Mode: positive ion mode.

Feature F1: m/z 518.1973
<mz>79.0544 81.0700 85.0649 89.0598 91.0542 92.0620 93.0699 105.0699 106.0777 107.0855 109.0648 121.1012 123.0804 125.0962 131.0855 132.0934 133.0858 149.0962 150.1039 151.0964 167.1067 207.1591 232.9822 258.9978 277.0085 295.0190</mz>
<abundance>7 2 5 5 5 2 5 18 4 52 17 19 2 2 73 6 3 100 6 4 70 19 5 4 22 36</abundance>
Small ions: 167.1067 C10H15O2+, 149.0962 C10H13O+, 131.0855 C10H11+, 121.1012 C9H13+, 109.0648 C7H9O+, 107.0855 C8H11+, 105.0699 C8H9+, 89.0598 C4H9O2+, 85.0649 C5H9O+, 79.0544 C6H7+. Formula: undetermined. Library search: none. Observed at 628 s.

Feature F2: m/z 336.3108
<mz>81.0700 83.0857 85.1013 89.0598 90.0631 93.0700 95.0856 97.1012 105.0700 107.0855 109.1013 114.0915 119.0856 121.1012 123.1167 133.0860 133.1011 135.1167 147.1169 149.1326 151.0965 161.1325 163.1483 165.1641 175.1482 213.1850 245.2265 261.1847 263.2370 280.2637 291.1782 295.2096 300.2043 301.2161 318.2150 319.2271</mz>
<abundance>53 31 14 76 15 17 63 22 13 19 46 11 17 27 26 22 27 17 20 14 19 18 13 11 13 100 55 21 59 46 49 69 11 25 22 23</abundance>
<ion>"C6H9+" "C6H11+" "C6H13+" "" "" "C7H9+" "C7H11+" "C7H13+" "C8H9+" "C8H11+" "C8H13+" "" "C9H11+" "C9H13+" "C9H15+" "" "C10H13+" "C10H15+" "C11H15+" "C11H17+" "C6H15O4+" "C12H17+" "C12H19+" "C12H21+" "C13H19+" "" "" "" "" "" "" "" "" "" "" ""</ion>
Ion C18H42NO4+, likely [M+NH4]+ of C18H38O4; structure open. Observed at 628 s.

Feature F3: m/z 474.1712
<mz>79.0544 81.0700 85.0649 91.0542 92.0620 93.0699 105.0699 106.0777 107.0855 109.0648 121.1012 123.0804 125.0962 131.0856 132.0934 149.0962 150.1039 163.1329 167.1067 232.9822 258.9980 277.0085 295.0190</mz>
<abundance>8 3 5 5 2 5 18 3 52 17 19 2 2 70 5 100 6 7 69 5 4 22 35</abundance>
Small ions: 167.1067 C10H15O2+, 163.1329 C8H19O3+, 149.0962 C10H13O+, 131.0856 C10H11+, 121.1012 C9H13+, 109.0648 C7H9O+, 107.0855 C8H11+, 105.0699 C8H9+, 91.0542 C7H7+, 79.0544 C6H7+. Formula: undetermined. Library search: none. Observed at 631 s.

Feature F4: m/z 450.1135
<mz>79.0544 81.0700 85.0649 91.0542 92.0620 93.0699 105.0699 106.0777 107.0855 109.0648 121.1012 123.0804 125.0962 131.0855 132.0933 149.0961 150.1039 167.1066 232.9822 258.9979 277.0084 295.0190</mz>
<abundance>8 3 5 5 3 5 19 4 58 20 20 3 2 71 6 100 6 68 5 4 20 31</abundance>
Small ions: 149.0961 C10H13O+, 131.0855 C10H11+, 121.1012 C9H13+, 109.0648 C7H9O+, 107.0855 C8H11+, 105.0699 C8H9+, 91.0542 C7H7+, 79.0544 C6H7+. Tentative formulas, best first: C28H17FNO4+ (95% of fragment height); C22H25ClNO5S+ (100% of fragment height). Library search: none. Observed at 631 s.

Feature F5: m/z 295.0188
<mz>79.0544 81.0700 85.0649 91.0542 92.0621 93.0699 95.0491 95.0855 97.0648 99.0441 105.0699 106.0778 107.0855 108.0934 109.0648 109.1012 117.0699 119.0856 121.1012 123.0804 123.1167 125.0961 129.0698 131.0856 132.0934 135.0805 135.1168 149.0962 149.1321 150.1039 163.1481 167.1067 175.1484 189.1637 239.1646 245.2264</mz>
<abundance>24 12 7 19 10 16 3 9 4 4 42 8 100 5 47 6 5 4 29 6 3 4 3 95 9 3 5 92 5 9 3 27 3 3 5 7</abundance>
Small ions: 93.0699 C7H9+, 91.0542 C7H7+, 85.0649 C5H9O+, 81.0700 C6H9+, 79.0544 C6H7+. Formula: undetermined. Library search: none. Observed at 632 s.

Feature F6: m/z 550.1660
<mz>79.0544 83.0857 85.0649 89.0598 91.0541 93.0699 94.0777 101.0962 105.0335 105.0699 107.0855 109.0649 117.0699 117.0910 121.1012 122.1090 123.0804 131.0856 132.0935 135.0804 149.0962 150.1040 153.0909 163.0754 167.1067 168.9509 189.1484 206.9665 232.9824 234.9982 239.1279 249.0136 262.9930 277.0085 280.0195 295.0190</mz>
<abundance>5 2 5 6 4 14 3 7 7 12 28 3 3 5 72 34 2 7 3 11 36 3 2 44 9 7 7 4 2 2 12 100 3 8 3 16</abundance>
Small ions: 167.1067 C10H15O2+, 149.0962 C10H13O+, 135.0804 C9H11O+, 131.0856 C10H11+, 121.1012 C9H13+, 107.0855 C8H11+, 105.0699 C8H9+, 101.0962 C6H13O+, 93.0699 C7H9+, 89.0598 C4H9O2+. Tentative formulas, best first: C28H33KNO6S+ (100% of fragment height). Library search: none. Observed at 634 s.

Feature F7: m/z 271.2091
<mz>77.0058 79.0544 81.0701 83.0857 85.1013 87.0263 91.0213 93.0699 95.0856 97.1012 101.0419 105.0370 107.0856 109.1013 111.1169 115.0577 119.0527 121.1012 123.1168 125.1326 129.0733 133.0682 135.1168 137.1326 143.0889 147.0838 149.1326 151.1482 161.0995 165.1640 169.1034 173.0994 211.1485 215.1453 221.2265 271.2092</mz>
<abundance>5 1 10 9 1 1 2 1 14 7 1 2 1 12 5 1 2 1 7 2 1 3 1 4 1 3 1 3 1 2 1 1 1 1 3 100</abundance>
<ion>"C2H5OS+" "C6H7+" "C6H9+" "C6H11+" "C6H13+" "C4H7S+" "C3H7OS+" "C7H9+" "C7H11+" "C7H13+" "C5H9S+" "C4H9OS+" "C8H11+" "C8H13+" "C8H15+" "C6H11S+" "C5H11OS+" "C9H13+" "C9H15+" "C9H17+" "C7H13S+" "C6H13OS+" "C10H15+" "C10H17+" "C8H15S+" "C7H15OS+" "C11H17+" "C11H19+" "C8H17OS+" "C12H21+" "" "C9H17OS+" "" "" "C16H29+" "precursor"</ion>
Ion C16H31OS+, likely [M+H]+ of C16H30OS; structure open. Observed at 635 s.

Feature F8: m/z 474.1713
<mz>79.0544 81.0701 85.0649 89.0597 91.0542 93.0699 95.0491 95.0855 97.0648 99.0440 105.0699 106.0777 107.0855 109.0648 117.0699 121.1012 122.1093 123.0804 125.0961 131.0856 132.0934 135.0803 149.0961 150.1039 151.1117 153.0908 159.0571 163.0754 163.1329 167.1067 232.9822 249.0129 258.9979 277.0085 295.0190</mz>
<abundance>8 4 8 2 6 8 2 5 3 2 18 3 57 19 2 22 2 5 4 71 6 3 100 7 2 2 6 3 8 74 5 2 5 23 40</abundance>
Small ions: 167.1067 C10H15O2+, 163.1329 C8H19O3+, 149.0961 C10H13O+, 131.0856 C10H11+, 121.1012 C9H13+, 109.0648 C7H9O+, 107.0855 C8H11+, 105.0699 C8H9+, 93.0699 C7H9+, 91.0542 C7H7+, 85.0649 C5H9O+, 79.0544 C6H7+. Formula: undetermined. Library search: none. Observed at 637 s.

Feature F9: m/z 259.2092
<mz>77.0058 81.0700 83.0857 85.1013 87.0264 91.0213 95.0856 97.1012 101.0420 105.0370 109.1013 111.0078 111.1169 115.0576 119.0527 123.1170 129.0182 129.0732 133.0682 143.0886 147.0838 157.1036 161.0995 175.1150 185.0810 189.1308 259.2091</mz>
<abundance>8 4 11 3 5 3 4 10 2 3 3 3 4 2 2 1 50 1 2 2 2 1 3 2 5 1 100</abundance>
Composition C15H31OS+; not identified further. A better scan would help confirm this. Observed at 637 s.

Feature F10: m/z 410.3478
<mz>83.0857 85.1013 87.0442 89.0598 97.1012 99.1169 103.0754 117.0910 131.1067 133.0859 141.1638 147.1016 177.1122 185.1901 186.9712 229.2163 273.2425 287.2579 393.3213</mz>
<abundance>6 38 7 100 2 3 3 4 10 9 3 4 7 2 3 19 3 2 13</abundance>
<ion>"C6H11+" "C6H13+" "C4H7O2+" "" "" "" "" "" "C7H15O2+" "" "" "C7H15O3+" "" "" "" "" "" "" "C21H45O6+"</ion>
[M+NH4]+ of C21H44O6; a weak lead is 2-[2-[2-[2-(2-undecoxyethoxy)ethoxy]ethoxy]ethoxy]ethanol, CCCCCCCCCCCOCCOCCOCCOCCOCCO or something close to it. Likely class: Organooxygen compounds. Observed at 638 s.

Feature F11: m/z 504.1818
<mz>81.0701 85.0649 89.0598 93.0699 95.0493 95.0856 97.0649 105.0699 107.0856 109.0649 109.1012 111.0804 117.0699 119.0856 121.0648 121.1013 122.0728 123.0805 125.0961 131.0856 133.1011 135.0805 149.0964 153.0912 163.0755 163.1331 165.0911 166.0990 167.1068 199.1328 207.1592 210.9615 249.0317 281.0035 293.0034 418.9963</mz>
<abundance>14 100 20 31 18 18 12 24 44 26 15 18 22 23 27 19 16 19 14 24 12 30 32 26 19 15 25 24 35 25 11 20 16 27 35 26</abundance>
Small ions: 167.1068 C10H15O2+, 165.0911 C10H13O2+, 163.1331 C8H19O3+, 153.0912 C9H13O2+, 149.0964 C10H13O+, 135.0805 C9H11O+, 133.1011 C10H13+, 131.0856 C10H11+, 125.0961 C8H13O+, 123.0805 C8H11O+, 121.1013 C9H13+, 121.0648 C8H9O+, 119.0856 C9H11+, 117.0699 C9H9+, 111.0804 C7H11O+, 109.1012 C8H13+, 109.0649 C7H9O+, 107.0856 C8H11+, 105.0699 C8H9+, 97.0649 C6H9O+, 95.0856 C7H11+, 95.0493 C6H7O+, 93.0699 C7H9+, 89.0598 C4H9O2+, 85.0649 C5H9O+, 81.0701 C6H9+. Formula: undetermined. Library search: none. Observed at 639 s.

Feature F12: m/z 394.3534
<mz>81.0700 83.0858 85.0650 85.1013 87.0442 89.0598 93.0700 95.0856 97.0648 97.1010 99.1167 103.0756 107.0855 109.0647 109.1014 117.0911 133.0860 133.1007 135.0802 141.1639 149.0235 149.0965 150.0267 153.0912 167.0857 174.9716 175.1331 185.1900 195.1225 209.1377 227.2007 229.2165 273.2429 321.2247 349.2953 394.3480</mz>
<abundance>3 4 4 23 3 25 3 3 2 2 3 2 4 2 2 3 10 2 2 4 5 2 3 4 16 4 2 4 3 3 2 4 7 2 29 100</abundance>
Mass differences fit C2H7N to 349.2953. Small ions: 153.0912 C9H13O2+, 149.0965 C10H13O+, 141.1639 C10H21+, 135.0802 C9H11O+, 133.0860 C6H13O3+, 117.0911 C6H13O2+, 109.1014 C8H13+, 109.0647 C7H9O+, 107.0855 C8H11+, 103.0756 C5H11O2+, 99.1167 C7H15+, 97.1010 C7H13+, 97.0648 C6H9O+, 95.0856 C7H11+, 93.0700 C7H9+, 89.0598 C4H9O2+, 87.0442 C4H7O2+, 85.1013 C6H13+, 85.0650 C5H9O+, 83.0858 C6H11+, 81.0700 C6H9+. Formula: undetermined. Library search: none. Observed at 639 s.

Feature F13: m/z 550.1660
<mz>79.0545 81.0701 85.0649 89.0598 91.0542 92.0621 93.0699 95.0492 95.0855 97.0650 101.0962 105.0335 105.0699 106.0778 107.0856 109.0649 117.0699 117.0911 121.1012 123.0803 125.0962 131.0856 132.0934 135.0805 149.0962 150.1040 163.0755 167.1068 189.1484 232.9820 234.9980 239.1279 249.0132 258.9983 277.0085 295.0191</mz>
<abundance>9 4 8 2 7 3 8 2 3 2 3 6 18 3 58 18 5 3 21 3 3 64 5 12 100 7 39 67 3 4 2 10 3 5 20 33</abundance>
Small ions: 167.1068 C10H15O2+, 149.0962 C10H13O+, 135.0805 C9H11O+, 131.0856 C10H11+, 121.1012 C9H13+, 109.0649 C7H9O+, 107.0856 C8H11+, 105.0699 C8H9+, 93.0699 C7H9+, 91.0542 C7H7+, 85.0649 C5H9O+, 79.0545 C6H7+. Tentative formulas, best first: C20H34NNaO13P+ (100% of fragment height). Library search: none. Observed at 640 s.

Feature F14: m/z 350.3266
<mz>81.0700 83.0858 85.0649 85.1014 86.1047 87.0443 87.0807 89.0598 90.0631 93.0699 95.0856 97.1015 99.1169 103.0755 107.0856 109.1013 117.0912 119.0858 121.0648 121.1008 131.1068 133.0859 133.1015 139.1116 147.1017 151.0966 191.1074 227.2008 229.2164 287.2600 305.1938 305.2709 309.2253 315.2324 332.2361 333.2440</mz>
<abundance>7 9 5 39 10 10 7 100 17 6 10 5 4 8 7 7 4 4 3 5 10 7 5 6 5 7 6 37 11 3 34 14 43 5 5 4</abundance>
Ion C19H44NO4+, likely [M+NH4]+ of C19H40O4; structure open. Observed at 642 s.

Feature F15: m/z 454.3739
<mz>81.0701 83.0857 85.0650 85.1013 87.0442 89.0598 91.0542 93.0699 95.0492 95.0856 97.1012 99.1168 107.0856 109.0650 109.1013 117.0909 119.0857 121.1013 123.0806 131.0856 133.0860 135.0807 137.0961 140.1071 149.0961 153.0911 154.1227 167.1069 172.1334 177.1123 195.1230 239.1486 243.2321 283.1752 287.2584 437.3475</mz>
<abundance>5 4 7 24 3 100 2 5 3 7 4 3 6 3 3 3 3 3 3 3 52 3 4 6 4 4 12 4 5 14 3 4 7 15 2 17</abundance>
<ion>"C6H9+" "C6H11+" "C5H9O+" "C6H13+" "" "C4H9O2+" "" "C7H9+" "" "C7H11+" "C7H13+" "" "C8H11+" "" "" "" "" "" "" "" "C6H13O3+" "" "C9H13O+" "" "C10H13O+" "C9H13O2+" "C9H16NO+" "C10H15O2+" "C9H18NO2+" "C8H17O4+" "" "" "C15H31O2+" "C12H27O7+" "" "C23H49O7+"</ion>
[M+NH4]+ of C23H48O7; a weak lead is CCCCCCCCCCCOCCOCCOCCOCCOCCOCCO or something close to it. Likely class: Organooxygen compounds. Observed at 643 s.
Chance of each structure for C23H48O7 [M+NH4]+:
CCCCCCCCCCCOCCOCCOCCOCCOCCOCCO (0.63)
none of these (0.37)

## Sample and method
Source given for the study: environmental samples
Mass spectrometer: Q Exactive
Study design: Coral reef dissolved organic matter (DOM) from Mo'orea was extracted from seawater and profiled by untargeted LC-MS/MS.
Method: Q Exactive LC-MS/MS, PPL extract
Material: seawater DOM (PPL extract)
Setting: coral reef, Mo'orea
Title: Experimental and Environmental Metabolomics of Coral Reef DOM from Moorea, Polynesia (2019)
